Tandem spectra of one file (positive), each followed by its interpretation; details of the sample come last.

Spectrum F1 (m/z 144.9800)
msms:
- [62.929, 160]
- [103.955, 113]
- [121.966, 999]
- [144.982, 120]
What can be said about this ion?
Reads as inorganic or metal-containing ion. This scan alone may not settle the call. (p = 0.78). Eluted at 699 s.

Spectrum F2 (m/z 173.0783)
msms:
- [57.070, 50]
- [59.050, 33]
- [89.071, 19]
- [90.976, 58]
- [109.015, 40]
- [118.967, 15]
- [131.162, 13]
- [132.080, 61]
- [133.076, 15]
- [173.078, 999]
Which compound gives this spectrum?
Best ion formula, uncertain: C6H14NaO4+. Eluted at 700 s.

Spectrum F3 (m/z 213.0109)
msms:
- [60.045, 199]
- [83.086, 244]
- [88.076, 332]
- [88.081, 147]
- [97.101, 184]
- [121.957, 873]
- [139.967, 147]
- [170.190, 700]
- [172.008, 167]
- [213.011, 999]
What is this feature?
Formula: undetermined. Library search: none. Eluted at 700 s.

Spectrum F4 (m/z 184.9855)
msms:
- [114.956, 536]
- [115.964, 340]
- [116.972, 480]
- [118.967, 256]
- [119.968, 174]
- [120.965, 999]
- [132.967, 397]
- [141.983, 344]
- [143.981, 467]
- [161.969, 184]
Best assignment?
Reads as inorganic or metal-containing ion. (p = 0.80). Eluted at 702 s.

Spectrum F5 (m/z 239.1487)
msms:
- [60.045, 44]
- [62.982, 73]
- [69.070, 62, "C5H9+"]
- [83.085, 62, "C6H11+"]
- [89.060, 999, "C4H9O2+ (piece *CCOCCO)"]
- [91.054, 95, "C7H7+"]
- [111.117, 50, "C8H15+"]
- [133.086, 339, "C6H13O3+ (piece *CCOCCOCCO)"]
- [198.221, 91]
- [239.151, 74, "C10H23O6+ (precursor)"]
What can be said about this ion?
[M+H]+ of C10H22O6, probably pentaethylene glycol, OCCOCCOCCOCCOCCO. Likely class: Organooxygen compounds. (p = 0.85). Eluted at 704 s.
Structure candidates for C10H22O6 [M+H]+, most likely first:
pentaethylene glycol, OCCOCCOCCOCCOCCO: 0.85
none of these: 0.15

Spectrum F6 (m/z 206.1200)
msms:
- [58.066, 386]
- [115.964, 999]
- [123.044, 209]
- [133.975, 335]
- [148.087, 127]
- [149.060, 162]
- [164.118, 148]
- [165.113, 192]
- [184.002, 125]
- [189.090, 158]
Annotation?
Formula: undetermined. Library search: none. Eluted at 705 s.

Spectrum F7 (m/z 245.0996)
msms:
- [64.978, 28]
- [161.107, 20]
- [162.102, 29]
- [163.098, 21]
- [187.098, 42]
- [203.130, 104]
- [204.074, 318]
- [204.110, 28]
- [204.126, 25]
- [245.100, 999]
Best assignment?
Formula: undetermined. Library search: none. Eluted at 705 s.

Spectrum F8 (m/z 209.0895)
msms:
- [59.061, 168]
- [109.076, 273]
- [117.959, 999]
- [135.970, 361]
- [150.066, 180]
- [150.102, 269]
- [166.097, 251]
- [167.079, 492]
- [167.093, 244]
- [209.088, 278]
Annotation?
Composition C8H14N2NaO3+; not identified further. Another ion of the same compound would help confirm this. Eluted at 706 s.

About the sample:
Source given for the study: food fermentation metagenome
Instrument: Q Exactive
Preparation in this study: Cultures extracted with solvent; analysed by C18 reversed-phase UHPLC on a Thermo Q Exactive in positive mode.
Method: C18 RP-UHPLC positive, Q Exactive
Title: cheese cultures - Jan 2018
MassIVE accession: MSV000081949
